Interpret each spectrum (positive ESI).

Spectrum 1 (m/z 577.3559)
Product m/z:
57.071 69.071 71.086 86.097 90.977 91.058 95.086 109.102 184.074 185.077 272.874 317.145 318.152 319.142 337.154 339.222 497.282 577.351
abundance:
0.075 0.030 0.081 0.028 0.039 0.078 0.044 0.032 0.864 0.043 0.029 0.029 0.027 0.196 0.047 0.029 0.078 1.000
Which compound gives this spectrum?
Fragments with one fitting formula: 95.086 C7H11+, 71.086 C5H11+. It comes off at 33.7 min.

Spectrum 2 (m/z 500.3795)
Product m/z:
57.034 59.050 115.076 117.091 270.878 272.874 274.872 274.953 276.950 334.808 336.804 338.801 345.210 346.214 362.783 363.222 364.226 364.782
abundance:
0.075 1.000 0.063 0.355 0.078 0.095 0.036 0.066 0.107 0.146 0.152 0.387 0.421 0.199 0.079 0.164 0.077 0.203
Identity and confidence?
Best ion formula, uncertain: C24H54NO9+. A better scan would help confirm this. It comes off at 33.7 min.

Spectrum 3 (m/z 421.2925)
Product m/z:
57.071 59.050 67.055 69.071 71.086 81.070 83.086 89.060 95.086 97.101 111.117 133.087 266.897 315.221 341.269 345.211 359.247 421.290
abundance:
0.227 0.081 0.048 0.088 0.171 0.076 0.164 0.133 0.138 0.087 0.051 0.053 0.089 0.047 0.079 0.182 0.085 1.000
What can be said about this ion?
Fragments with one fitting formula: 133.087 C6H13O3+, 111.117 C8H15+, 97.101 C7H13+, 95.086 C7H11+, 89.060 C4H9O2+, 83.086 C6H11+, 81.070 C6H9+, 71.086 C5H11+, 69.071 C5H9+, 67.055 C5H7+, 59.050 C3H7O+. Possible markers: 133.087 (polyethylene glycol unit), 89.060 (polyethylene glycol unit). It comes off at 33.7 min.

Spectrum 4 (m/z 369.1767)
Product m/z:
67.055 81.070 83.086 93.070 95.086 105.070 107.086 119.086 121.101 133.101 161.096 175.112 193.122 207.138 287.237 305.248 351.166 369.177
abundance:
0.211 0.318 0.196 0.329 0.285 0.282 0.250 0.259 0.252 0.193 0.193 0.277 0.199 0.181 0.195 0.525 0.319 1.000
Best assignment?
Neutral losses: H2O to 351.166. Fragments with one fitting formula: 133.101 C10H13+, 121.101 C9H13+, 119.086 C9H11+, 107.086 C8H11+, 105.070 C8H9+, 95.086 C7H11+, 93.070 C7H9+, 83.086 C6H11+, 81.070 C6H9+, 67.055 C5H7+. It comes off at 33.8 min.

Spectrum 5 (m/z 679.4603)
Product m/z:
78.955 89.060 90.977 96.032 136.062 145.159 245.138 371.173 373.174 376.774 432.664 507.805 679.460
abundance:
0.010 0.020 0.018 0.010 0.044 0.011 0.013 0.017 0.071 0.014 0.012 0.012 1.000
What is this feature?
Best ion formula, uncertain: C33H68NaO12+. This ion alone may not settle the call. It comes off at 33.8 min.

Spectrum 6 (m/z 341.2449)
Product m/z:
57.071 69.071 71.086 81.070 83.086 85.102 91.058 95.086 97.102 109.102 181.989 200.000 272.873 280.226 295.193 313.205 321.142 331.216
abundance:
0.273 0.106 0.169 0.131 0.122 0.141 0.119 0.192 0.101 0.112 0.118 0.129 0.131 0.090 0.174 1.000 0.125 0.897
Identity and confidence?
Fragments with one fitting formula: 109.102 C8H13+, 97.102 C7H13+, 95.086 C7H11+, 85.102 C6H13+, 83.086 C6H11+, 81.070 C6H9+, 71.086 C5H11+, 69.071 C5H9+, 57.071 C4H9+. It comes off at 33.8 min.

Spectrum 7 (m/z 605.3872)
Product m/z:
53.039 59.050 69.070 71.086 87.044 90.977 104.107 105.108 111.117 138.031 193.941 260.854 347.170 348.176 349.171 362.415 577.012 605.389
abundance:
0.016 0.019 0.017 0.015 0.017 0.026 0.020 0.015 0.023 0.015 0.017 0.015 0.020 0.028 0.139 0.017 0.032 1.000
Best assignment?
Fragments with one fitting formula: 138.031 C5H4N3O2+, 111.117 C8H15+, 104.107 C5H14NO+, 87.044 C4H7O2+, 71.086 C5H11+, 69.070 C5H9+, 59.050 C3H7O+, 53.039 C4H5+. It comes off at 33.8 min.

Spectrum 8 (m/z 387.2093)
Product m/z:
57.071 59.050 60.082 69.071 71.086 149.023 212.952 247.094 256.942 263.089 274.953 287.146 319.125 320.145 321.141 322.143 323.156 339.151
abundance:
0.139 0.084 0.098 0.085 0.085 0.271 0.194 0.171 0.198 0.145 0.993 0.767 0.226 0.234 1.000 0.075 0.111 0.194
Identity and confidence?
Fragments with one fitting formula: 71.086 C5H11+, 69.071 C5H9+, 57.071 C4H9+. It comes off at 33.8 min.

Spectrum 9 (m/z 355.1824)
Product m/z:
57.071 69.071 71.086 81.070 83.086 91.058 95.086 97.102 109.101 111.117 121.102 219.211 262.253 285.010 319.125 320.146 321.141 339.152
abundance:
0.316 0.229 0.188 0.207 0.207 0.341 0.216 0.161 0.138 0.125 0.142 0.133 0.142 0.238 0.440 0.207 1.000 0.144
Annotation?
Neutral losses: H2O + NH3 to 320.146. Fragments with one fitting formula: 121.102 C9H13+, 111.117 C8H15+, 109.101 C8H13+, 97.102 C7H13+, 95.086 C7H11+, 83.086 C6H11+, 81.070 C6H9+, 71.086 C5H11+, 69.071 C5H9+. It comes off at 33.8 min.

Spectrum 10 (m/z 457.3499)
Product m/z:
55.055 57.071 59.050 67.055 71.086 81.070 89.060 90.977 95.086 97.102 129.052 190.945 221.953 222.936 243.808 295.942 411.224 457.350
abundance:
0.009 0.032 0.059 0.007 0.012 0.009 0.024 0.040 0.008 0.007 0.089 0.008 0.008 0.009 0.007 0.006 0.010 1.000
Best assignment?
C24H50NaO6+; most likely C24H50O6 as [M+Na]+. No structure assigned. A better scan would help confirm this. Estimated probability 0.70. It comes off at 33.8 min.
Annotated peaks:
m/z 55.055 C4H7+
m/z 57.071 C4H9+
m/z 59.050 C3H7O+
m/z 67.055 C5H7+
m/z 71.086 C5H11+
m/z 81.070 C6H9+
m/z 95.086 C7H11+
m/z 97.102 C7H13+
m/z 129.052 C4H10NaO3+
m/z 457.350 C24H50NaO6+ (precursor)

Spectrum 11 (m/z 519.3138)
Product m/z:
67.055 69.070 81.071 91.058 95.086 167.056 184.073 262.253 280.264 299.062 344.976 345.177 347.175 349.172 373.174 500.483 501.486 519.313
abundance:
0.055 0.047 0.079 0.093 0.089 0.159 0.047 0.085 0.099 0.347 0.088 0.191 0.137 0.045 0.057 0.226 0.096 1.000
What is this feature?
Reads as siloxane background ion. A better scan would help confirm this. Estimated probability 0.93. It comes off at 33.8 min.

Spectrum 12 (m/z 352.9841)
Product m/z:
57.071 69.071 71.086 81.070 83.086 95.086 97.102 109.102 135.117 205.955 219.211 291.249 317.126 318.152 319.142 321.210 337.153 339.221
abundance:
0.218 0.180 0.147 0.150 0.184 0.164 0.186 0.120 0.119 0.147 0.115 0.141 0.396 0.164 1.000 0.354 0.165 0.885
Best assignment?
Fragments with one fitting formula: 135.117 C10H15+, 109.102 C8H13+, 97.102 C7H13+, 95.086 C7H11+, 83.086 C6H11+, 81.070 C6H9+, 71.086 C5H11+, 69.071 C5H9+, 57.071 C4H9+. It comes off at 33.9 min.

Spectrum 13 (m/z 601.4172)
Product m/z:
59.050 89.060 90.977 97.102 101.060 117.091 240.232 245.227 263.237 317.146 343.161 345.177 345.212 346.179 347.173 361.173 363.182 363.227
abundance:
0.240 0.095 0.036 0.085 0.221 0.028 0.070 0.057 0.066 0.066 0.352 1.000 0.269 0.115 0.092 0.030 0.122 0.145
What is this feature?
Fragments with one fitting formula: 101.060 C5H9O2+, 97.102 C7H13+, 89.060 C4H9O2+, 59.050 C3H7O+. It comes off at 33.9 min.

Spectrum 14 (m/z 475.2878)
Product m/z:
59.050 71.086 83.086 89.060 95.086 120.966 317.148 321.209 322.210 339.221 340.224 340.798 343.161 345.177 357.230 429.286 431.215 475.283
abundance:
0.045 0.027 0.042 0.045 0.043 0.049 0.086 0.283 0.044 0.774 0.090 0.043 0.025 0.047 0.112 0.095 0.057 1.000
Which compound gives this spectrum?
Fragments with one fitting formula: 95.086 C7H11+, 89.060 C4H9O2+, 83.086 C6H11+, 59.050 C3H7O+. It comes off at 33.9 min.

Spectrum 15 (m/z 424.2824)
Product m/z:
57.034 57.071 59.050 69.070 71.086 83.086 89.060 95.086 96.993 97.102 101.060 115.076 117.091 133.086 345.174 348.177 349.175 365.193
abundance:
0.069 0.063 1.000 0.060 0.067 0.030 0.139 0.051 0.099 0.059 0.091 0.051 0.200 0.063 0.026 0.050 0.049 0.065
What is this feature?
Ranked ion formulas (unconfirmed): C20H43NO6P+ 0.68. The first would be C20H42NO6P as [M+H]+. If C20H43NO6P+: fragments: 133.086 C6H13O3+, 117.091 C6H13O2+, 115.076 C6H11O2+, 101.060 C5H9O2+, 97.102 C7H13+, 96.993 C4HO3+, 95.086 C7H11+, 89.060 C4H9O2+, 71.086 C5H11+, 69.070 C5H9+, 59.050 C3H7O+, 57.071 C4H9+, 57.034 C3H5O+. It comes off at 34.0 min.

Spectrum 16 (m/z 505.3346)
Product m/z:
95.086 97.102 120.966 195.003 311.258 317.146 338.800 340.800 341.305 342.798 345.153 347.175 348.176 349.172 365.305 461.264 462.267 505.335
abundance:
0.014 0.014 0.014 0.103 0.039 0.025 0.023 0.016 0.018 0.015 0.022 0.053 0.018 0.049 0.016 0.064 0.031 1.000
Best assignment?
Best ion formula, uncertain: C24H50NaO9+. This ion alone may not settle the call. It comes off at 34.0 min.

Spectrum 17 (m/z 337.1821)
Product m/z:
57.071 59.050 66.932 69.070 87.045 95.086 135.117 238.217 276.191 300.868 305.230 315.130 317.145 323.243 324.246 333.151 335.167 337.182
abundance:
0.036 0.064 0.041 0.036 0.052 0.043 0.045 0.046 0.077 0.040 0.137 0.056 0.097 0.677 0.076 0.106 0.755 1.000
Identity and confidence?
Fragments with one fitting formula: 135.117 C10H15+, 95.086 C7H11+, 87.045 C4H7O2+, 59.050 C3H7O+. It comes off at 34.0 min.

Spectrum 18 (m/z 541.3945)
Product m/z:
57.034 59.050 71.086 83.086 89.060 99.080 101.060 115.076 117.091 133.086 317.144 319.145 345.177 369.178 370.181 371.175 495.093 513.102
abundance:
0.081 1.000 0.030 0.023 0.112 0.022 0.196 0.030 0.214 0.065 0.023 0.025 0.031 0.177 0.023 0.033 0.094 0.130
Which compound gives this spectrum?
[M+H]+ of C27H56O10; best candidate, uncertain: PPG (9), CC(O)COC(C)COC(C)COC(C)COC(C)COC(C)COC(C)COC(C)COC(C)CO. Likely class: Organooxygen compounds. Estimated probability 0.60. It comes off at 34.0 min.
Structure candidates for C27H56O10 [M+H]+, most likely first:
PPG (9), CC(O)COC(C)COC(C)COC(C)COC(C)COC(C)COC(C)COC(C)COC(C)CO: 0.60
none of these: 0.40
Annotated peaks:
m/z 57.034 C3H5O+
m/z 59.050 C3H7O+
m/z 89.060 C4H9O2+
m/z 101.060 C5H9O2+
m/z 117.091 C6H13O2+
m/z 133.086 C6H13O3+

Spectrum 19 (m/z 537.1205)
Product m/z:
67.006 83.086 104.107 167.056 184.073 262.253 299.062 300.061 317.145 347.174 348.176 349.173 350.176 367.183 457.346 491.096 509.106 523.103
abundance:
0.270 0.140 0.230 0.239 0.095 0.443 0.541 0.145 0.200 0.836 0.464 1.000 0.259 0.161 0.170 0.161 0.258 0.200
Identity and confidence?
Fragments with one fitting formula: 104.107 C5H14NO+, 83.086 C6H11+. Possible markers: 104.107 (choline). It comes off at 34.0 min.

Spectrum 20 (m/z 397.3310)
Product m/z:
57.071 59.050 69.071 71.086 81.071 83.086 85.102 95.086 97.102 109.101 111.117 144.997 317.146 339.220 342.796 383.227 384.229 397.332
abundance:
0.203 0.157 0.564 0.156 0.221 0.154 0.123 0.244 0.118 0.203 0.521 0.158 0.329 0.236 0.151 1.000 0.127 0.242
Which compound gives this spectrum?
C24H45O4+; most likely C24H44O4 as [M+H]+. No structure assigned. Estimated probability 0.78. It comes off at 34.0 min.
Annotated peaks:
m/z 57.071 C4H9+
m/z 59.050 C3H7O+
m/z 69.071 C5H9+
m/z 71.086 C5H11+
m/z 81.071 C6H9+
m/z 83.086 C6H11+
m/z 85.102 C6H13+
m/z 95.086 C7H11+
m/z 97.102 C7H13+
m/z 109.101 C8H13+
m/z 111.117 C8H15+
m/z 397.332 C24H45O4+ (precursor)

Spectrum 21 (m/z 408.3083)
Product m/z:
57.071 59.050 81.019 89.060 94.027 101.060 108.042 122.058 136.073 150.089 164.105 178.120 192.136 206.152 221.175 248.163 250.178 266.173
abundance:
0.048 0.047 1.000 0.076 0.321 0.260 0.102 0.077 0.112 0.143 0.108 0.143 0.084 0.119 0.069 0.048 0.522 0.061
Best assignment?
Fragments with one fitting formula: 101.060 C5H9O2+, 89.060 C4H9O2+. It comes off at 34.0 min.

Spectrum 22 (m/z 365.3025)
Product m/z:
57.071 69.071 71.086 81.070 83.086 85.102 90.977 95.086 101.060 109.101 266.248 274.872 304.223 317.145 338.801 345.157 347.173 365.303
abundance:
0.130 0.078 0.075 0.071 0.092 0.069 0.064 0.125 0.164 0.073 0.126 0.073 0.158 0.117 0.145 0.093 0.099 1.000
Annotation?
Best ion formula, uncertain: C21H42NaO3+. It comes off at 34.0 min.

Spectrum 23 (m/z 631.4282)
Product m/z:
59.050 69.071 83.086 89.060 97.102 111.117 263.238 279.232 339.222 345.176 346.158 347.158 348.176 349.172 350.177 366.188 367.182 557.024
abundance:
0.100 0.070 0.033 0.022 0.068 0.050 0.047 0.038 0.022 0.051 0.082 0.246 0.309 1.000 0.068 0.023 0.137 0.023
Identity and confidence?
Fragments with one fitting formula: 97.102 C7H13+, 69.071 C5H9+. It comes off at 34.0 min.

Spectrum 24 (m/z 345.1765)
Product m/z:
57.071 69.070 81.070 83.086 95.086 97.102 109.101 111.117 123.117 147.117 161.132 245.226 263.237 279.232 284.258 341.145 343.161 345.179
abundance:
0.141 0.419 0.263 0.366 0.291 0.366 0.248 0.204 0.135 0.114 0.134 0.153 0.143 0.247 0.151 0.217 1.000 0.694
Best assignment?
Ranked ion formulas (unconfirmed): C23H22FN2+ 0.52; C13H29O10+ 0.24. The first would be C23H21FN2 as [M+H]+. If C23H22FN2+: peaks explained: 161.132 C12H17+, 147.117 C11H15+, 123.117 C9H15+, 111.117 C8H15+, 109.101 C8H13+, 97.102 C7H13+, 95.086 C7H11+, 83.086 C6H11+, 81.070 C6H9+, 69.070 C5H9+, 57.071 C4H9+. It comes off at 34.0 min.

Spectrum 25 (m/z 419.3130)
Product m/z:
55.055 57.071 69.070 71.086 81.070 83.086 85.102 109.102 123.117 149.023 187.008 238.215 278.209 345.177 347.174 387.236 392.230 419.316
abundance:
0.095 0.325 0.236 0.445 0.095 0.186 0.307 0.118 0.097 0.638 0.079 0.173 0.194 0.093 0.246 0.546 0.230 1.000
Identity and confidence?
Best ion formula, uncertain: C24H44NaO4+. This ion alone may not settle the call. It comes off at 34.1 min.

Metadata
Organism or sample type: Bathymodiolus puteoserpentis
Instrument: Q Exactive
Preparation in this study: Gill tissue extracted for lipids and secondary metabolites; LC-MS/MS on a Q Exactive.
This injection: material: gill tissue
Title: Bathymodiolus comp
